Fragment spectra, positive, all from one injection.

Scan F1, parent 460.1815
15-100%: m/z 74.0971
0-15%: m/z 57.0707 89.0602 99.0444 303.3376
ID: Low-mass fragments fit 99.0444 C5H7O2+, 74.0971 C4H12N+. Eluted at 3.5 min.

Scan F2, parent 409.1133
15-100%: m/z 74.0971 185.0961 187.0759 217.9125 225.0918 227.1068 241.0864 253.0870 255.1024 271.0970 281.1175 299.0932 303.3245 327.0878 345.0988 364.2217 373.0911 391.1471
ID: Tentative composition C19H21O10+. Eluted at 2.5 min.
Peak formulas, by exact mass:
185.0961 = C13H13O+
187.0759 = C12H11O2+
225.0918 = C15H13O2+
227.1068 = C15H15O2+
241.0864 = C15H13O3+
253.0870 = C16H13O3+
255.1024 = C16H15O3+
271.0970 = C16H15O4+
299.0932 = C17H15O5+
327.0878 = C18H15O6+ loss of CH6O4
345.0988 = C18H17O7+ loss of CH2O2 + H2O

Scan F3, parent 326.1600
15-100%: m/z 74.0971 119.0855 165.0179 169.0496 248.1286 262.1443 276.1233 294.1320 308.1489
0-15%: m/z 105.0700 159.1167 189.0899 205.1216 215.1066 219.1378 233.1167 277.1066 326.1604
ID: Likely formula C16H23NO6 ([M+H]+, ion C16H24NO6+). Eluted at 4.4 min.
Peak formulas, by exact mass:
74.0971 = C4H12N+
105.0700 = C8H9+
119.0855 = C9H11+
159.1167 = C12H15+
165.0179 = C8H5O4+
169.0496 = C8H9O4+
215.1066 = C14H15O2+
219.1378 = C14H19O2+
248.1286 = C14H18NO3+ loss of C2H6O3
262.1443 = C15H20NO3+ loss of CH2O2 + H2O
276.1233 = C15H18NO4+ loss of CH6O2
326.1604 = C16H24NO6+ precursor

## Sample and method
Source given for the study: environmental samples
Instrument: Q Exactive HF
Preparation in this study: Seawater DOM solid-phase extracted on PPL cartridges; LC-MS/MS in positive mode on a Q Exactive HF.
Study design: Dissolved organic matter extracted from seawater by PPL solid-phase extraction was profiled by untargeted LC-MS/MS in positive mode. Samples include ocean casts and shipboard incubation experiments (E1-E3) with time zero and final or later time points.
Material: seawater dissolved organic matter
Extract: PPL solid-phase extraction
Method: LC-MS/MS positive mode, Q Exactive HF
Setting: incubation experiment E3
Data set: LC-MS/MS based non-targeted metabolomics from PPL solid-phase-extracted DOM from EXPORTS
